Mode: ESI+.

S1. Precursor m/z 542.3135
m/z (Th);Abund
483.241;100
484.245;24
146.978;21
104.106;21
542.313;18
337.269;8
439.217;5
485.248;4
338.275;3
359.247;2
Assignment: Neutral losses: C3H9N to 483.241. Fragments with one fitting formula: 104.106 C5H14NO+. Often a marker: 104.106 (choline); isomers are possible. No formula scored well. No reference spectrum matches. It comes off at 378 s.

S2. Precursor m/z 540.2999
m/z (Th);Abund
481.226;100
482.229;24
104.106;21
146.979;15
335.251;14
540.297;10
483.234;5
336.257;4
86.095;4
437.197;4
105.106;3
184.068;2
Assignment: Composition C26H48NNaO7P+; not identified further. Some main peaks are unassigned, so the spectrum may be mixed. It comes off at 360 s.

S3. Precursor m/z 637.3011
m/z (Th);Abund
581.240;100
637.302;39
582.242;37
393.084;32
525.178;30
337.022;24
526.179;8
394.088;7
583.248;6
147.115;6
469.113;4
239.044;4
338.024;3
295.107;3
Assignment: Tentative composition C33H51O8P2+. Estimated probability 0.58. It comes off at 495 s.
Annotated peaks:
  147.115 = C11H15+
  393.084 = C15H23O8P2+
  469.113 = C21H27O8P2+ (loss of C12H24)
  525.178 = C25H35O8P2+ (loss of C8H16)
  581.240 = C29H43O8P2+ (loss of C4H8)
  637.302 = C33H51O8P2+ (precursor)

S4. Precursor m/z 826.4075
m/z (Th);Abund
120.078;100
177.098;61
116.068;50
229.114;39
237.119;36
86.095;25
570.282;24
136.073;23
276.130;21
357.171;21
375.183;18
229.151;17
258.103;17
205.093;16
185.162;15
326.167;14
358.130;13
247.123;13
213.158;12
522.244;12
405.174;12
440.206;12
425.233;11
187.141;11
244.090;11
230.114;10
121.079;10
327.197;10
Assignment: Fragments with one fitting formula: 86.095 C5H12N+. Often a marker: 86.095 (leucine or isoleucine immonium); isomers are possible. No formula scored well. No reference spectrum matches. It comes off at 288 s.

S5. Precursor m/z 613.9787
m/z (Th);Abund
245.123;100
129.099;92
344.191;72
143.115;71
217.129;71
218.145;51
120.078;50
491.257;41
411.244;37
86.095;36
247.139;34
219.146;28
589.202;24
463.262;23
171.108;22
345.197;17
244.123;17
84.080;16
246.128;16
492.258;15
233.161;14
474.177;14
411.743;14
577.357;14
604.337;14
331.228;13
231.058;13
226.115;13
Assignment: Fragments with one fitting formula: 86.095 C5H12N+, 84.080 C5H10N+. Often a marker: 86.095 (leucine or isoleucine immonium), 84.080 (lysine or pipecolate immonium); isomers are possible. No formula scored well. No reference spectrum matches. It comes off at 253 s.

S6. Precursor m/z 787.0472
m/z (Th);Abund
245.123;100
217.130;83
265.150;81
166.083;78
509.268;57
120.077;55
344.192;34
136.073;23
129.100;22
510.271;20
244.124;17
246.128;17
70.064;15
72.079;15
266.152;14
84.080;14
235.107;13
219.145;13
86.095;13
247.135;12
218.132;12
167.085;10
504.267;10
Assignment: Fragments with one fitting formula: 86.095 C5H12N+, 84.080 C5H10N+, 72.079 C4H10N+, 70.064 C4H8N+. Often a marker: 70.064 (proline immonium); isomers are possible. No formula scored well. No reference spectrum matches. It comes off at 269 s.

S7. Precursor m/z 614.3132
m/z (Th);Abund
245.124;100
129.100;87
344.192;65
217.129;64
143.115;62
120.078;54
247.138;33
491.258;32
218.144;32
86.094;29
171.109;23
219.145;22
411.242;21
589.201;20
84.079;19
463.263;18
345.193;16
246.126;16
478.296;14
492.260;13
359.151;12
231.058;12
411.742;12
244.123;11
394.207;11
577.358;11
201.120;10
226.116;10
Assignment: Fragments with one fitting formula: 84.079 C5H10N+. Often a marker: 84.079 (lysine or pipecolate immonium); isomers are possible. No formula scored well. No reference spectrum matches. It comes off at 254 s.

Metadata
Organism: Solanum tuberosum
Mass spectrometer: maXis
Preparation in this study: C18 reversed-phase UHPLC on a Bruker maXis Impact, positive polarity, LC-MS and LC-MS/MS.
Method: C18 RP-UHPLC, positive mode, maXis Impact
Data set: Food potato 2018
